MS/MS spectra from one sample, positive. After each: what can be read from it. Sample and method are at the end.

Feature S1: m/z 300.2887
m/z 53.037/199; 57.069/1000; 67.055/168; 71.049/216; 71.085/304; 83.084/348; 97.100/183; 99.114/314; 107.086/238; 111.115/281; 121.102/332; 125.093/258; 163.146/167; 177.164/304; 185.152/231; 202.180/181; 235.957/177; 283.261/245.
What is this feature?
Tentative composition C18H38NO2+. RT 17.2 min.
Annotated peaks: m/z 53.037 C4H5+; m/z 57.069 C4H9+; m/z 67.055 C5H7+; m/z 71.049 C4H7O+; m/z 71.085 C5H11+; m/z 97.100 C7H13+; m/z 107.086 C8H11+ loss of C10H27NO2; m/z 111.115 C8H15+ loss of C10H23NO2; m/z 121.102 C9H13+ loss of C9H25NO2; m/z 185.152 C11H21O2+ loss of C7H17N; m/z 202.180 C11H24NO2+ loss of C7H14; m/z 283.261 C18H35O2+ loss of NH3

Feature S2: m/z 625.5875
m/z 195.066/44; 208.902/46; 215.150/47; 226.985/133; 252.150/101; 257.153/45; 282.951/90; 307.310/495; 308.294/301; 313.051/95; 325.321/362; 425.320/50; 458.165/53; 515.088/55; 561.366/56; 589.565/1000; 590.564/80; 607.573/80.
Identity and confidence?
Ion C38H77N2O4+, likely [M+H]+ of C38H76N2O4; structure open. Class: Fatty Acyls. RT 17.1 min.
Annotated peaks: m/z 307.310 C20H39N2+; m/z 308.294 C20H38NO+; m/z 325.321 C20H41N2O+; m/z 589.565 C38H73N2O2+ loss of 2 H2O; m/z 607.573 C38H75N2O3+ loss of H2O
Possible structures for C38H76N2O4 [M+H]+ (probability): CCCCCCC(O)CCCCCCCCCCC(=O)NCCNC(=O)CCCCCCCCCCC(O)CCCCCC 0.14; CCCCCCCCCCCCCCCCC(O)C(=O)NCCNC(=O)C(O)CCCCCCCCCCCCCCCC 0.08; O=C(CCCCCCCCCCCCCCCCCO)NCCNC(=O)CCCCCCCCCCCCCCCCCO 0.04; something else 0.74

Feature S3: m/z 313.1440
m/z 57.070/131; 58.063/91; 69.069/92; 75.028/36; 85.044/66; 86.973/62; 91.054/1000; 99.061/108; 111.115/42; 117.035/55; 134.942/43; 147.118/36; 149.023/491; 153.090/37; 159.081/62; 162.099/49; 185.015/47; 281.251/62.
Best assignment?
[M+H]+ of C19H20O4; a weak lead is Benzyl butyl phthalate, CCCCOC(=O)c1ccccc1C(=O)OCc1ccccc1 or something close to it. Class: Benzene and substituted derivatives. RT 17.2 min.
Annotated peaks: m/z 57.070 C4H9+; m/z 69.069 C5H9+; m/z 91.054 C7H7+; m/z 111.115 C8H15+; m/z 117.035 C8H5O+ loss of C11H16O3; m/z 149.023 C8H5O3+ loss of C11H16O; m/z 159.081 C11H11O+ loss of C8H10O3
Possible structures for C19H20O4 [M+H]+ (probability): Benzyl butyl phthalate, CCCCOC(=O)c1ccccc1C(=O)OCc1ccccc1 0.58; something else 0.42

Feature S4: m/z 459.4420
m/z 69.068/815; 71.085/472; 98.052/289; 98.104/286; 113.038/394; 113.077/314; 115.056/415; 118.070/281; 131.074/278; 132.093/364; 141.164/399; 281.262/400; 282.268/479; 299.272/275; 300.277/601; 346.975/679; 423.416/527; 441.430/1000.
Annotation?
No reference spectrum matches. No formula scored well. Precursor loses H2O to 441.430. RT 17.2 min.

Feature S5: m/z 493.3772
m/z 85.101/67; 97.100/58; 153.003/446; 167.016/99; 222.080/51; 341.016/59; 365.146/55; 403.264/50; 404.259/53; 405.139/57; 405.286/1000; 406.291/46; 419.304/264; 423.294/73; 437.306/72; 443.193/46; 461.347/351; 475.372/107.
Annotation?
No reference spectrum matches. No formula scored well. Precursor loses CH4O to 461.347. RT 17.1 min.

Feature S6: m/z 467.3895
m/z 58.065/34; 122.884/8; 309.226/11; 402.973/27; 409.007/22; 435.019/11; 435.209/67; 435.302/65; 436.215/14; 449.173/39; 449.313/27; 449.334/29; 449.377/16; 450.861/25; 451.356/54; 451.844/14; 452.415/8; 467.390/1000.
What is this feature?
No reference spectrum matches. No formula scored well. Precursor loses H2O to 449.377. RT 17.1 min.

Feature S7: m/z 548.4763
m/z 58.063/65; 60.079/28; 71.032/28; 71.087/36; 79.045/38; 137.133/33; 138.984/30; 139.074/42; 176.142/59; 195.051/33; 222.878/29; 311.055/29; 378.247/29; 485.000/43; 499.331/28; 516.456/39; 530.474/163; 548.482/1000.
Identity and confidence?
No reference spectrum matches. No formula scored well. RT 17.1 min.

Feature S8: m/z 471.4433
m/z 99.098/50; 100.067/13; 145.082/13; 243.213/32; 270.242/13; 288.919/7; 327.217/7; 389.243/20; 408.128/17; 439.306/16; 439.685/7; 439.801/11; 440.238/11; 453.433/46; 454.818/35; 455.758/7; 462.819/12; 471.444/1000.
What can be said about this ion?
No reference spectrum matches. No formula scored well. Precursor loses H2O to 453.433. RT 17.2 min.

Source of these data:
Mass spectrometer: 6545 Q-TOF LC/MS
Study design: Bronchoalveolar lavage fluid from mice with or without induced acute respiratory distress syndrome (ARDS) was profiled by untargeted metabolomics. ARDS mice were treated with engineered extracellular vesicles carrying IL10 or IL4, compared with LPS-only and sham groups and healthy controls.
Sample metadata: run type: blank
Dataset: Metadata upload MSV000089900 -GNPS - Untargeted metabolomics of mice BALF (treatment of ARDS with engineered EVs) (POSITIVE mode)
